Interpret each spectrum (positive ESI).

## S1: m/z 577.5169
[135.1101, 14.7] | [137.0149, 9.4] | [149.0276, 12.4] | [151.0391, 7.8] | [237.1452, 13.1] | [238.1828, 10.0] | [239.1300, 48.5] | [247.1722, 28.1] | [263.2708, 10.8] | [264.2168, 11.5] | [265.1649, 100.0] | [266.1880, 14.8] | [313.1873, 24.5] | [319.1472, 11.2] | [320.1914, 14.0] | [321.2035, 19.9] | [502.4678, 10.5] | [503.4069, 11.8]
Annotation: Composition C37H69O4+; not identified further. This scan alone may not settle the call. Some main peaks are unassigned, so the spectrum may be mixed. Retention 27.6 min.

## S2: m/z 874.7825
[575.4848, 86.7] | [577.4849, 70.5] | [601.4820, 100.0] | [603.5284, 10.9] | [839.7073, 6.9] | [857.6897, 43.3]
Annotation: Composition C55H104NO6+; not identified further. This scan alone may not settle the call. Some main peaks are unassigned, so the spectrum may be mixed. Retention 27.6 min.

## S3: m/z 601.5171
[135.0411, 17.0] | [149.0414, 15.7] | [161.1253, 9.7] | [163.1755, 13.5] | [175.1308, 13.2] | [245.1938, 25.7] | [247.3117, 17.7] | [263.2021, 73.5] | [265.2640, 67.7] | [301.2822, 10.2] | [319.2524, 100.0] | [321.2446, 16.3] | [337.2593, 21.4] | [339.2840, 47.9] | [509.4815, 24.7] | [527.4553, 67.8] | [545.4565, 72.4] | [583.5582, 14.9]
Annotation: Tentative composition C39H69O4+. This scan alone may not settle the call. Some main peaks are unassigned, so the spectrum may be mixed. Retention 27.6 min.

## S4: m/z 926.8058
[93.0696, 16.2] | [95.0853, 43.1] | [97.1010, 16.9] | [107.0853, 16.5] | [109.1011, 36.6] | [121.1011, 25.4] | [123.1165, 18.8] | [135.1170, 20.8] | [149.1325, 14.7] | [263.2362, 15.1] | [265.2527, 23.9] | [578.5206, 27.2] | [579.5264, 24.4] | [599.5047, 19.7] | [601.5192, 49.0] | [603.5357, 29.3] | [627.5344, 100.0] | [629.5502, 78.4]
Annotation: Tentative composition C59H106NO6+. Retention 27.7 min.

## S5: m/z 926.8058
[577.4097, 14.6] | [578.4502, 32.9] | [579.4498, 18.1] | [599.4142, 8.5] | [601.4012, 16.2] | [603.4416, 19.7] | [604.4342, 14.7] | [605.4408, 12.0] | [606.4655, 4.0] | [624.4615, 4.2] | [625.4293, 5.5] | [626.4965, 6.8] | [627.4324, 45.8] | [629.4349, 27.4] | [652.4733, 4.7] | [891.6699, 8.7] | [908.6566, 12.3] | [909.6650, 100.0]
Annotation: Tentative composition C59H106NO6+. The selected precursor is its M+2 isotope peak. Retention 27.7 min.

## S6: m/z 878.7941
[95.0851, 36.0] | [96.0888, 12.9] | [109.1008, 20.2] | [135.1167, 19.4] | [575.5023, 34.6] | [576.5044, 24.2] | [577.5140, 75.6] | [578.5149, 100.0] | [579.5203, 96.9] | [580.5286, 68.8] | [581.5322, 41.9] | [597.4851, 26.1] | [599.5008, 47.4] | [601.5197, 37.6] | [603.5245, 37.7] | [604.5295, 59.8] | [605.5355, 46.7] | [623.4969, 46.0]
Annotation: By mass alone: 135.1167 C10H15+, 109.1008 C8H13+, 95.0851 C7H11+. No formula scored well. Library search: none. Retention 27.7 min.

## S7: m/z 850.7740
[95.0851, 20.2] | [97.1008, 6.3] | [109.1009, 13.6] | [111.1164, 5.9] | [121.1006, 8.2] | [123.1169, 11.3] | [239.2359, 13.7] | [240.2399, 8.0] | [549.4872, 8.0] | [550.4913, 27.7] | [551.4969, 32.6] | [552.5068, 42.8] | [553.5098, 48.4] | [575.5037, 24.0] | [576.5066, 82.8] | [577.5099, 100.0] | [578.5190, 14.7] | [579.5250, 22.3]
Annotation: Composition C53H102NO6+; not identified further. The selected precursor is its M+2 isotope peak. Retention 27.7 min.

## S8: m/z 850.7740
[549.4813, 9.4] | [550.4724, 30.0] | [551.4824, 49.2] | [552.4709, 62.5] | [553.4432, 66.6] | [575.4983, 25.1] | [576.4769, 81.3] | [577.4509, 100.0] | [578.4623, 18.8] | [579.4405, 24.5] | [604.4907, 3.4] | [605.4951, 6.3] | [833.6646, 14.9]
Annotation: Composition C53H102NO6+; not identified further. The selected precursor is its M+2 isotope peak. Retention 27.7 min.

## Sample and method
Organism or sample type: Homo sapiens
Mass spectrometer: LTQ Velos ETD
Material: blood plasma
Method: LC-MS/MS lipidomics positive mode
Clinical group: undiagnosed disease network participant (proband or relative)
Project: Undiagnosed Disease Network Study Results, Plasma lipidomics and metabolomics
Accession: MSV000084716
